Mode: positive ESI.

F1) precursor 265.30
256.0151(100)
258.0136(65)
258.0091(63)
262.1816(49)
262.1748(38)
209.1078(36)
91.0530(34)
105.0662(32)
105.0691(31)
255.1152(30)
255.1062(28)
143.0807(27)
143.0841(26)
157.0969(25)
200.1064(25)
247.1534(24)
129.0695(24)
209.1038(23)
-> Not annotated. RT = 417 s

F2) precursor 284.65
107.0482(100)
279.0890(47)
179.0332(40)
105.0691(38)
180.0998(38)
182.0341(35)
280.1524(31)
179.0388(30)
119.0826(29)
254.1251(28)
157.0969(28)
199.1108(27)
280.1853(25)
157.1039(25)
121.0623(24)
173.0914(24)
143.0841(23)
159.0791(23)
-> Not annotated. RT = 417 s

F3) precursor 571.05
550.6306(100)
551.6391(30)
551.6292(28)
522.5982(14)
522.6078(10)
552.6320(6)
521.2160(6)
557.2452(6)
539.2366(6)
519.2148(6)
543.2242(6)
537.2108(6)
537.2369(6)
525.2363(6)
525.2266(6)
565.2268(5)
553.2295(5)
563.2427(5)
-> Reads as inorganic or metal-containing ion. This scan alone may not settle the call. Estimated probability 0.78. RT = 418 s

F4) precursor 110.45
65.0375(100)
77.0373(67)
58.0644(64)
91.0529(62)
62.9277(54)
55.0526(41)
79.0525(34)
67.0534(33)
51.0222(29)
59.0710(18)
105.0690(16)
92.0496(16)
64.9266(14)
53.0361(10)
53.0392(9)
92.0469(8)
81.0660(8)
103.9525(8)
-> Unknown. RT = 418 s

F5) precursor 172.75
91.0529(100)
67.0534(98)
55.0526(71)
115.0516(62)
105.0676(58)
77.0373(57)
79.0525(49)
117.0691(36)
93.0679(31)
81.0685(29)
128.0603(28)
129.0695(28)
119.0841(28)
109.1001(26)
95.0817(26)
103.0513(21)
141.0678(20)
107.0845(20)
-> Not annotated. RT = 418 s

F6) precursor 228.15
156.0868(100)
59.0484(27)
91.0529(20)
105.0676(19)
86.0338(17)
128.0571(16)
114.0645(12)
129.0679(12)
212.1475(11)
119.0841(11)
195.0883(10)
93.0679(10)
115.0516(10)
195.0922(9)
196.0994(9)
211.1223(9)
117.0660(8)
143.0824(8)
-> No confident match or formula. RT = 418 s

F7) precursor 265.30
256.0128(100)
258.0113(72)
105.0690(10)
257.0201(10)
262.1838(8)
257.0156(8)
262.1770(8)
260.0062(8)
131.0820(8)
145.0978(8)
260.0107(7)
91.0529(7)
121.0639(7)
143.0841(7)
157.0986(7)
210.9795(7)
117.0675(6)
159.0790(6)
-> Unknown. RT = 418 s

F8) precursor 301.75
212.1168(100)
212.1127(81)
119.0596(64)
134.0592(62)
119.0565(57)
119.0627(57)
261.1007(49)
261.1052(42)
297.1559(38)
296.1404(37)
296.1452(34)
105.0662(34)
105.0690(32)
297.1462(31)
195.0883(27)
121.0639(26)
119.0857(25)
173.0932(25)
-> Not annotated. RT = 418 s

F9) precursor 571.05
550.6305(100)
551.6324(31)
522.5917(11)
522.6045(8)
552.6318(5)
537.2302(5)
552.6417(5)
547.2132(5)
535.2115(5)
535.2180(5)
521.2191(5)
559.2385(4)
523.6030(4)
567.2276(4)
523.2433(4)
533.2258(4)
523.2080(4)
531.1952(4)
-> Reads as inorganic or metal-containing ion. This scan alone may not settle the call. Estimated probability 0.78. RT = 418 s

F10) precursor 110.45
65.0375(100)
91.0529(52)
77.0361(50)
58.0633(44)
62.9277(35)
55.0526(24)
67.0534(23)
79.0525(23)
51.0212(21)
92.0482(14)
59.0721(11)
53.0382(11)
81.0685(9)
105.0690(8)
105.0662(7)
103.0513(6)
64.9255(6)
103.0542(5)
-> Unknown. RT = 419 s

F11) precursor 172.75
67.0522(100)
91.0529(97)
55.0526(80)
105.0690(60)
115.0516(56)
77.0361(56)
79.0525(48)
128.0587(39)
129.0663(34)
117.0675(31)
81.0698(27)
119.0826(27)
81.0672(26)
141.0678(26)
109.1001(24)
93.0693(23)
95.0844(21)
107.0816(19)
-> Unknown. RT = 419 s

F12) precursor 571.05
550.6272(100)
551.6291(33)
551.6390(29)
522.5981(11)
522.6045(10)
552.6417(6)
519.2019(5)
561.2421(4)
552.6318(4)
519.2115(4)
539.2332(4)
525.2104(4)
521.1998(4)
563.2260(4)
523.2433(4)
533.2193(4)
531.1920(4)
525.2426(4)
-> Reads as inorganic or metal-containing ion. Estimated probability 0.80. RT = 419 s

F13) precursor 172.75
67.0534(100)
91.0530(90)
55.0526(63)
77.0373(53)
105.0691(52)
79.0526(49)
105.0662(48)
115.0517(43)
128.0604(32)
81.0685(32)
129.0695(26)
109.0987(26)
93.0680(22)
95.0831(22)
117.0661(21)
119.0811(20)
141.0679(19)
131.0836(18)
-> No confident match or formula. RT = 419 s

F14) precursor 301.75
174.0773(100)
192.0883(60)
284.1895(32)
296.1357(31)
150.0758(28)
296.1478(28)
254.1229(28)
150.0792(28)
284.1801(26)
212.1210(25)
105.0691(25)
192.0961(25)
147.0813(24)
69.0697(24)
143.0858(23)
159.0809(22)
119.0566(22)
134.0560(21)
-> Small ions: 69.0697 C5H9+. RT = 420 s

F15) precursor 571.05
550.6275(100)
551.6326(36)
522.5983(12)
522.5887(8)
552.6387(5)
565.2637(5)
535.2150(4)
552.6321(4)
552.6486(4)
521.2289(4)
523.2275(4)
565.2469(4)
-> Reads as inorganic or metal-containing ion. This scan alone may not settle the call. Estimated probability 0.78. RT = 420 s

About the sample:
Study organism: Water
Method: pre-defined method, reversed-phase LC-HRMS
Material: river water passive sampler extract
